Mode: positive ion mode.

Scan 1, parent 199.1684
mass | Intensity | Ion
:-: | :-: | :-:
111.117 | 100 | C8H15+ (C4H8O2 lost)
199.170 | 96 | C12H23O2+ precursor
69.071 | 23 | C5H9+
111.046 | 18 | 
181.088 | 13 | 
157.062 | 11 | 
169.096 | 7 | 
71.048 | 7 | C4H7O+
158.047 | 5 | 
129.031 | 5 | 
Call: Ion formula C12H23O2+; adduct and structure open. A better scan would help confirm this. It comes off at 1214 s.

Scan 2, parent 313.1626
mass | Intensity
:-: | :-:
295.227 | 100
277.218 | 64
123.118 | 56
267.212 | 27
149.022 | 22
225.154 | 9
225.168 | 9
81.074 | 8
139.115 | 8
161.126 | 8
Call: Ion formula probably C14H26NaO6+. This spectrum alone may not be enough to confirm it. It comes off at 1213 s.

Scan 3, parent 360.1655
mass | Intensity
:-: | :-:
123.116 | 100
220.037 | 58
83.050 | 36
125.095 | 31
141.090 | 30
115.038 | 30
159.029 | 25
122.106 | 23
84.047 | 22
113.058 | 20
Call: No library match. No formula scored well. It comes off at 1216 s.

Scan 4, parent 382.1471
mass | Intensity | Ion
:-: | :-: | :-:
213.037 | 100 | C7H10NaO6+
382.149 | 98 | C16H25NNaO8+ precursor
335.148 | 72 | 
337.125 | 4 | 
365.200 | 2 | 
Call: Ion formula probably C16H25NNaO8+. It comes off at 1213 s.

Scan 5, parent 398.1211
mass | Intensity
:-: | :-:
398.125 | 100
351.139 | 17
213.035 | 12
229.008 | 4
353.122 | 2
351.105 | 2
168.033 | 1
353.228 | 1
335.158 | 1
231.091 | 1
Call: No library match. Formula candidates: C17H24N3O4S2+ (86% of fragment height). It comes off at 1214 s.

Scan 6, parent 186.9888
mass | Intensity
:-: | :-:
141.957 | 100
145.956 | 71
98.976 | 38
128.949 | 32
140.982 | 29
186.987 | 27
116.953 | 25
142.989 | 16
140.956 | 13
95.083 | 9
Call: Reads as inorganic or metal-containing ion. It comes off at 1216 s.

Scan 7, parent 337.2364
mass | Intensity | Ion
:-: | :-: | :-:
337.234 | 100 | C20H33O4+ precursor
301.217 | 47 | C20H29O2+ (2 H2O lost)
291.232 | 40 | C19H31O2+ (CH2O2 lost)
319.240 | 18 | 
319.223 | 14 | 
273.227 | 13 | 
319.255 | 11 | 
302.221 | 10 | 
149.128 | 6 | 
281.141 | 6 | 
Call: Ion C20H33O4+, likely [M+H]+ of C20H32O4; structure open. It comes off at 1215 s.

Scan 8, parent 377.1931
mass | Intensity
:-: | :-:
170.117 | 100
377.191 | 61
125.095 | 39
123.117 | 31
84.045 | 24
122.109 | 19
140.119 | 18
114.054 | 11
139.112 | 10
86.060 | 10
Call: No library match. Formula candidates: C17H33N2O3S2+ (97% of fragment height); C16H29N2O8+ (97% of fragment height). By mass alone: 86.060 C4H8NO+, 84.045 C4H6NO+. It comes off at 1215 s.

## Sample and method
Source: Aspergillus sydowii
Instrument: TripleTOF 5600
Time: 4 days
Method: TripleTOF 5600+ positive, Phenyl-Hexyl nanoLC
Material: culture supernatant
Treatment: 1 M NaCl (optimal)
Strain: EXF-12860
Dataset: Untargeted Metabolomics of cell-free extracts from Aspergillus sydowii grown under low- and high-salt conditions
